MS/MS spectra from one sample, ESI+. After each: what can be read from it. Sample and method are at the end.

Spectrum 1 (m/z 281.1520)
81.0704:12[C6H9+] 91.0547:6[C7H7+] 93.0703:10[C7H9+] 95.0496:9[C6H7O+] 95.0859:11[C7H11+] 99.0445:8[C5H7O2+] 99.0808:6[C6H11O+] 105.0703:8[C8H9+] 107.0494:72[C7H7O+] 107.0858:9[C8H11+] 109.0651:8[C7H9O+] 109.1015:8[C8H13+] 111.0806:7[C7H11O+] 117.0701:30[C9H9+] 119.0857:8[C9H11+] 121.0650:8[C8H9O+] 123.0442:25[C7H7O2+] 123.0805:6 131.0858:10[C10H11+] 133.0648:78[C9H9O+] 133.1011:6 134.0681:8 145.0648:9[C10H9O+] 147.0804:28[C10H11O+] 149.0232:8 163.0751:9[C10H11O2+] 171.1166:12[C13H15+] 187.1116:22[C13H15O+ loss of C6H6O] 197.0596:15[C13H9O2+ loss of C6H12] 199.0753:19[C13H11O2+ loss of C6H10] 211.0752:100[C14H11O2+ loss of C5H10] 212.0785:20 213.0910:22[C14H13O2+ loss of C5H8] 225.0909:29[C15H13O2+ loss of C4H8] 239.1063:16[C16H15O2+ loss of C3H6] 281.1528:66[precursor]
Interpretation: C19H21O2+; most likely C19H20O2 as [M+H]+. No structure assigned. It comes off at 4.3 min.
Possible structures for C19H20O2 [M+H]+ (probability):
- Oc1ccc2cc1Oc1ccc(cc1)CCCC=CCC2 0.46
- not listed 0.54

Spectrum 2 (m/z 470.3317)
81.0705:8[C6H9+] 83.0861:4[C6H11+] 87.0446:100[C4H7O2+] 88.0478:4 93.0704:6[C7H9+] 95.0495:4[C6H7O+] 95.0859:8[C7H11+] 97.0651:5[C6H9O+] 97.1016:6[C7H13+] 99.0445:9[C5H7O2+] 99.0808:4[C6H11O+] 107.0858:9[C8H11+] 109.0651:4[C7H9O+] 109.1015:7[C8H13+] 111.0807:5[C7H11O+] 113.0612:4 115.0756:6[C6H11O2+] 117.0912:21[C6H13O2+] 119.0870:4 121.1013:5 123.0805:6 125.0961:13 127.1118:7[C8H15O+] 133.1012:6 137.1324:4 143.1066:4 149.0961:5 153.0909:4 167.1067:4 175.1351:9 183.1013:4 203.1303:5 209.1169:4 227.1308:4 233.1783:4 453.3437:4
Interpretation: C22H48NO9+; most likely C22H44O9 as [M+NH4]+. No structure assigned. A better scan would help confirm this. It comes off at 4.3 min.

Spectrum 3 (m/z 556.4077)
81.0704:8[C6H9+] 83.0498:6[C5H7O+] 85.0654:5[C5H9O+] 93.0703:8[C7H9+] 95.0495:6[C6H7O+] 95.0859:9[C7H11+] 97.0652:25[C6H9O+] 97.1016:6[C7H13+] 99.0445:8[C5H7O2+] 99.0808:9[C6H11O+] 101.0965:5[C6H13O+] 107.0858:11[C8H11+] 109.0651:9[C7H9O+] 109.1014:10[C8H13+] 111.0808:6[C7H11O+] 115.0756:100[C6H11O2+] 116.0789:7 117.0912:62[C6H13O2+] 121.1012:5 123.0806:9 125.0962:18 127.0755:6[C7H11O2+] 127.1118:8[C8H15O+] 133.1011:6 135.0804:6 143.1067:9[C8H15O2+] 151.1118:6[C10H15O+] 153.0929:7 155.1088:5 163.1137:6 167.1065:7[C10H15O2+] 173.1195:5 175.1329:25[C9H19O3+] 227.1273:5[C12H19O4+] 233.1744:9[C12H25O4+] 447.3467:5
Interpretation: C27H58NO10+; most likely C27H54O10 as [M+NH4]+. No structure assigned. A better scan would help confirm this. It comes off at 4.4 min.

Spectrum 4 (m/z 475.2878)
81.0705:5[C6H9+] 83.0497:3[C5H7O+] 85.0653:4[C5H9O+] 93.0703:5[C7H9+] 95.0495:4[C6H7O+] 95.0859:6[C7H11+] 97.0661:3 99.0445:6[C5H7O2+] 107.0858:7[C8H11+] 109.0651:5[C7H9O+] 109.1014:5[C8H13+] 111.0807:3[C7H11O+] 119.0857:4[C9H11+] 121.1013:4 123.0805:5 125.0598:3[C7H9O2+] 125.0962:8 127.0755:3[C7H11O2+] 127.1117:4[C8H15O+] 133.1012:3 135.0804:3 137.0960:3[C9H13O+] 145.1010:3[C11H13+] 149.0960:4 151.1118:3[C10H15O+] 153.0908:3[C9H13O2+] 155.1064:3[C9H15O2+] 161.0960:3[C11H13O+] 163.1117:3[C11H15O+] 165.0912:4[C10H13O2+] 167.1063:3[C10H15O2+] 183.1036:3 371.2401:5[C18H36NaO6+] 429.2818:18[C21H42NaO7+ loss of CH2O2] 430.2849:5 475.2873:100[precursor]
Interpretation: Best ion formula, uncertain: C22H44NaO9+. Another ion of the same compound would help confirm this. It comes off at 4.3 min.

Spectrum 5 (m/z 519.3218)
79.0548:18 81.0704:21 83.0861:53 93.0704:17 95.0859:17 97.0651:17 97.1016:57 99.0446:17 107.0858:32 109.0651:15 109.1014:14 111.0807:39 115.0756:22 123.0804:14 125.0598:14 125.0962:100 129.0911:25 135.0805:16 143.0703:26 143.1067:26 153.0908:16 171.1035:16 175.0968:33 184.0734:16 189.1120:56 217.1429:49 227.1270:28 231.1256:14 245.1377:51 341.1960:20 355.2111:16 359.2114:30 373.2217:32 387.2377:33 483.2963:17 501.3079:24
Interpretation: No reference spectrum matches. Formula candidates: C24H47N4O6S+ (score 0.19, explains 96%); C25H48N2O7P+ (score 0.09, explains 95%). Small ions: 143.1067 C8H15O2+, 143.0703 C7H11O3+, 129.0911 C7H13O2+, 125.0598 C7H9O2+, 115.0756 C6H11O2+, 111.0807 C7H11O+, 109.1014 C8H13+, 109.0651 C7H9O+, 107.0858 C8H11+, 99.0446 C5H7O2+, 97.1016 C7H13+, 97.0651 C6H9O+, 95.0859 C7H11+, 93.0704 C7H9+, 83.0861 C6H11+, 81.0704 C6H9+, 79.0548 C6H7+. It comes off at 4.3 min.

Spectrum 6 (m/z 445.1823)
81.0705:12[C6H9+] 83.0497:8[C5H7O+] 85.0654:9[C5H9O+] 93.0703:13[C7H9+] 95.0496:9[C6H7O+] 95.0859:13[C7H11+] 97.0652:8[C6H9O+] 97.1015:6[C7H13+] 99.0445:16[C5H7O2+] 105.0702:6[C8H9+] 107.0858:14[C8H11+] 109.0650:12[C7H9O+] 109.1014:17[C8H13+] 111.0820:8 113.0613:6 119.0857:9[C9H11+] 121.1013:8 123.0806:11 125.0962:17 127.1119:12[C8H15O+] 133.0649:10[C9H9O+] 133.1029:8 141.0911:8[C8H13O2+] 145.1011:6[C11H13+] 147.1187:6 149.0233:16[C8H5O3+] 149.0596:15[C9H9O2+] 151.0753:8[C9H11O2+] 151.1117:7[C10H15O+] 153.0930:6 163.1117:8[C11H15O+] 167.1055:9 171.0627:9[C6H12NaO4+] 319.0784:26[C14H16NaO7+] 383.1828:8[C21H28NaO5+ loss of CH2O3] 445.1818:100[precursor]
Interpretation: Best ion formula, uncertain: C22H30NaO8+. It comes off at 4.3 min.

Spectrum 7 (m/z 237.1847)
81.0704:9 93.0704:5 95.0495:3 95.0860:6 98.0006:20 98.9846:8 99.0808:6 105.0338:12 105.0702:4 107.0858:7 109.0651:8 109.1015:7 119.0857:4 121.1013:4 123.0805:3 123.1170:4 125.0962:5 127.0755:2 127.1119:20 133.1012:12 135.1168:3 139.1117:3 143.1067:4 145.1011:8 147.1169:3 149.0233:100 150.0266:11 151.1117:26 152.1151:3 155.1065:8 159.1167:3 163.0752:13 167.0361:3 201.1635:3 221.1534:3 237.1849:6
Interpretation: C15H25O2+; most likely C15H24O2 as [M+H]+. No structure assigned. Much of the strong signal is not assigned to this ion. It comes off at 4.4 min.

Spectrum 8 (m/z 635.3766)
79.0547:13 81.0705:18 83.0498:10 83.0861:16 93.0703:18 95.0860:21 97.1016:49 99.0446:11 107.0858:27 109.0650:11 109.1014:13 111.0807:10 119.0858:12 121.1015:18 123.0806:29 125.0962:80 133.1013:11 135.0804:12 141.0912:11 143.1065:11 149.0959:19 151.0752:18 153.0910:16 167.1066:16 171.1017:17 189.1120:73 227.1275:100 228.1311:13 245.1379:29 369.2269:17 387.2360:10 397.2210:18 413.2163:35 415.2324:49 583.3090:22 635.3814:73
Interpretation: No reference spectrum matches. Formula candidates: C35H55O10+ (score 0.14, explains 96%). Small ions: 171.1017 C9H15O3+, 141.0912 C8H13O2+, 119.0858 C9H11+, 111.0807 C7H11O+, 109.1014 C8H13+, 109.0650 C7H9O+, 107.0858 C8H11+, 99.0446 C5H7O2+, 97.1016 C7H13+, 95.0860 C7H11+, 93.0703 C7H9+, 83.0861 C6H11+, 83.0498 C5H7O+, 81.0705 C6H9+, 79.0547 C6H7+. It comes off at 4.4 min.

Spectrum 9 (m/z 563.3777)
81.0712:1 83.0497:1[C5H7O+] 83.0869:1 93.0703:1[C7H9+] 95.0496:1[C6H7O+] 95.0859:1[C7H11+] 97.0662:1 97.1015:1[C7H13+] 99.0445:1[C5H7O2+] 107.0859:1[C8H11+] 109.0650:1[C7H9O+] 109.1013:1[C8H13+] 111.0806:1[C7H11O+] 119.0856:1[C9H11+] 121.0650:1[C8H9O+] 121.1014:1 123.0804:1 125.0962:2 127.1132:1 133.1028:1 135.0803:1 145.1012:1[C11H13+] 149.0961:1 153.0912:1[C9H13O2+] 189.1146:1 213.1153:1 227.1274:2[C12H19O4+] 371.1479:1 383.2058:1 401.2248:1 563.3761:100[precursor]
Interpretation: Tentatively PPG (9), CC(O)COC(C)COC(C)COC(C)COC(C)COC(C)COC(C)COC(C)COC(C)CO (C27H56O10, [M+Na]+). Class: Organooxygen compounds. Another ion of the same compound would help confirm this. It comes off at 4.3 min.

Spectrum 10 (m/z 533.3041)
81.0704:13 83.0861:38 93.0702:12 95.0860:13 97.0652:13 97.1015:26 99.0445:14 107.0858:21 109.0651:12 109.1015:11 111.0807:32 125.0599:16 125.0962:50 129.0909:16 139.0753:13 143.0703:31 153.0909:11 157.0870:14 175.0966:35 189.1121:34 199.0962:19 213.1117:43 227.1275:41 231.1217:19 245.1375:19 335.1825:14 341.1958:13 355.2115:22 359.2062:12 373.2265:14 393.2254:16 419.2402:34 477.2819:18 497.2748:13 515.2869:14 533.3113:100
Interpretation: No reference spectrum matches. No confident formula. Small ions: 143.0703 C7H11O3+, 129.0909 C7H13O2+, 125.0599 C7H9O2+, 111.0807 C7H11O+, 109.1015 C8H13+, 109.0651 C7H9O+, 107.0858 C8H11+, 99.0445 C5H7O2+, 97.1015 C7H13+, 97.0652 C6H9O+, 95.0860 C7H11+, 93.0702 C7H9+, 83.0861 C6H11+, 81.0704 C6H9+. It comes off at 4.3 min.

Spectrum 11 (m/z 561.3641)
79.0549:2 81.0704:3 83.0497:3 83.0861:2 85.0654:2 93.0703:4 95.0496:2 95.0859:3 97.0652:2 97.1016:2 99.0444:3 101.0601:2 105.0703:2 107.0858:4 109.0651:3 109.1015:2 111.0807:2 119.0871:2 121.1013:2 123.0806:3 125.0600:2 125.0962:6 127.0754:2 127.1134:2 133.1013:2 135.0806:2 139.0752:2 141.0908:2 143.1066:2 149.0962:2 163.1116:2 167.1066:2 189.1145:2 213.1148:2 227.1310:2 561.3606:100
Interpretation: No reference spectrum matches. Formula candidates: C29H53O10+ (score 0.74, explains 96%); C30H49N4O6+ (score 0.09, explains 100%). Top candidate: [M+H]+ of C29H52O10. Under C29H53O10+: main product ions: 167.1066 C10H15O2+, 163.1116 C11H15O+, 143.1066 C8H15O2+, 141.0908 C8H13O2+, 139.0752 C8H11O2+, 127.0754 C7H11O2+, 125.0600 C7H9O2+, 111.0807 C7H11O+, 109.1015 C8H13+, 109.0651 C7H9O+, 107.0858 C8H11+, 105.0703 C8H9+, 101.0601 C5H9O2+, 99.0444 C5H7O2+, 97.1016 C7H13+, 97.0652 C6H9O+, 95.0859 C7H11+, 95.0496 C6H7O+, 93.0703 C7H9+, 85.0654 C5H9O+, 83.0861 C6H11+, 83.0497 C5H7O+, 81.0704 C6H9+, 79.0549 C6H7+. It comes off at 4.4 min.

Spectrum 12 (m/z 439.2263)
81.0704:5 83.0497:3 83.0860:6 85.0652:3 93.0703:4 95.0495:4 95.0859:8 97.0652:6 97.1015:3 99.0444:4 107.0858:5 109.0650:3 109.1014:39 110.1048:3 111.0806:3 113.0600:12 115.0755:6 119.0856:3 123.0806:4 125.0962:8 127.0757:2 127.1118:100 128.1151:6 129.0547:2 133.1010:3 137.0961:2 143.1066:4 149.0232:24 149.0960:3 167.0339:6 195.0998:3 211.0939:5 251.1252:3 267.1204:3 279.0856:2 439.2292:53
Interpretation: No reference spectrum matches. Formula candidates: C30H31O3+ (score 0.61, explains 88%); C22H35N2O5S+ (score 0.11, explains 92%). Under C30H31O3+: fragments: 149.0232 C8H5O3+, 127.1118 C8H15O+, 115.0755 C6H11O2+, 113.0600 C6H9O2+, 109.1014 C8H13+, 107.0858 C8H11+, 97.0652 C6H9O+, 95.0859 C7H11+, 95.0495 C6H7O+, 83.0860 C6H11+, 81.0704 C6H9+. It comes off at 4.3 min.

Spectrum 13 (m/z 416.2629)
79.0548:14[C6H7+] 81.0704:25[C6H9+] 83.0860:23[C6H11+] 85.0653:32[C5H9O+] 93.0703:25[C7H9+] 95.0860:25[C7H11+] 97.1015:39[C7H13+] 99.0444:92[C5H7O2+] 101.0600:38[C5H9O2+] 107.0858:31[C8H11+] 109.1014:72[C8H13+] 111.0807:19[C7H11O+] 113.0599:35[C6H9O2+] 119.0856:19[C9H11+] 123.0805:16 125.0961:89 129.0546:15[C6H9O3+] 133.1012:40 135.0804:14 147.1167:19[C11H15+] 149.0231:15[C8H5O3+] 151.1117:17[C10H15O+] 157.1033:14 167.0702:59[C9H11O3+] 173.1175:23[C9H17O3+] 175.1115:50[C12H15O+] 181.0493:29[C9H9O4+] 189.1119:58[C9H17O4+] 193.1221:72[C12H17O2+] 211.1325:100[C12H19O3+] 212.1361:17 227.1275:79[C12H19O4+] 229.1469:36 245.1420:37 291.0837:29 399.2382:56[C21H35O7+ loss of NH3]
Interpretation: C21H38NO7+; most likely C21H34O7 as [M+NH4]+. No structure assigned. It comes off at 4.3 min.

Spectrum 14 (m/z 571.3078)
79.0548:11[C6H7+] 81.0704:16[C6H9+] 83.0861:19[C6H11+] 93.0703:16[C7H9+] 95.0496:9[C6H7O+] 95.0860:15[C7H11+] 97.0652:90[C6H9O+] 97.1016:59[C7H13+] 99.0444:10[C5H7O2+] 101.0600:13[C5H9O2+] 107.0859:29[C8H11+] 109.0650:11[C7H9O+] 109.1015:13[C8H13+] 111.0807:23[C7H11O+] 115.0755:9[C6H11O2+] 119.0857:8[C9H11+] 121.0650:8[C8H9O+] 121.1014:10 123.0806:16 125.0962:100 126.0996:9 127.1117:9[C8H15O+] 135.0804:16 139.0753:54[C8H11O2+] 143.1066:14[C8H15O2+] 149.0961:10 153.0909:17[C9H13O2+] 157.0859:11[C8H13O3+] 171.1019:15[C9H15O3+] 189.1120:72[C9H17O4+] 190.1156:8 227.1275:59[C12H19O4+] 245.1371:13 397.2225:13[C21H33O7+] 415.2323:86[C21H35O8+] 416.2354:22
Interpretation: Best ion formula, uncertain: C29H47O11+. A better scan would help confirm this. It comes off at 4.4 min.

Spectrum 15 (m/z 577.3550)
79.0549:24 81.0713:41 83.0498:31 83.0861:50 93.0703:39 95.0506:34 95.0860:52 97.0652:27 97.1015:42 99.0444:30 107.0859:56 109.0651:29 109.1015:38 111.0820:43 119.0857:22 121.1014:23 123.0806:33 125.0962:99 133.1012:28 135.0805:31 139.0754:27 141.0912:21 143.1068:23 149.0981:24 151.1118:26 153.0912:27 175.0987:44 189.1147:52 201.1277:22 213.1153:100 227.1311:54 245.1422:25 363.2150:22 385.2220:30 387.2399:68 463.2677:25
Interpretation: Best ion formula, uncertain: C40H46N2Na+. Another ion of the same compound would help confirm this. Much of the strong signal is not assigned to this ion. It comes off at 4.4 min.

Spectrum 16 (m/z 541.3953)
81.0705:9[C6H9+] 83.0870:6 93.0703:7[C7H9+] 95.0507:7 95.0860:11[C7H11+] 97.0653:14[C6H9O+] 97.1016:7[C7H13+] 99.0456:7 99.0809:11[C6H11O+] 107.0858:12[C8H11+] 109.0651:9[C7H9O+] 109.1015:10[C8H13+] 111.0820:7 115.0756:21[C6H11O2+] 117.0912:100[C6H13O2+] 118.0947:6 119.0858:6[C9H11+] 121.1014:6 123.0806:10 125.0962:20 127.0756:7[C7H11O2+] 127.1134:10 133.1029:6 135.0804:7 139.0753:8[C8H11O2+] 141.0910:6[C8H13O2+] 143.1066:7[C8H15O2+] 149.0961:8 153.0910:7[C9H13O2+] 155.1087:6 163.1116:7[C11H15O+] 175.1329:34[C9H19O3+] 189.1147:6 227.1310:7 233.1783:9 447.3463:7
Interpretation: Tentatively PPG (9), CC(O)COC(C)COC(C)COC(C)COC(C)COC(C)COC(C)COC(C)COC(C)CO or a related isomer (C27H56O10, [M+H]+). It comes off at 4.3 min.
Possible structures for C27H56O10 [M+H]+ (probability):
- PPG (9), CC(O)COC(C)COC(C)COC(C)COC(C)COC(C)COC(C)COC(C)COC(C)CO 0.32
- not listed 0.68

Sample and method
Listed for the study as a whole: Homo sapiens, environmental samples
Acquired on: Orbitrap (Q-Exactive)
Preparation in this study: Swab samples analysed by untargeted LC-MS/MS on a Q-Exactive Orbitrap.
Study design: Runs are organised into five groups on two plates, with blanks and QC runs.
Material: swab
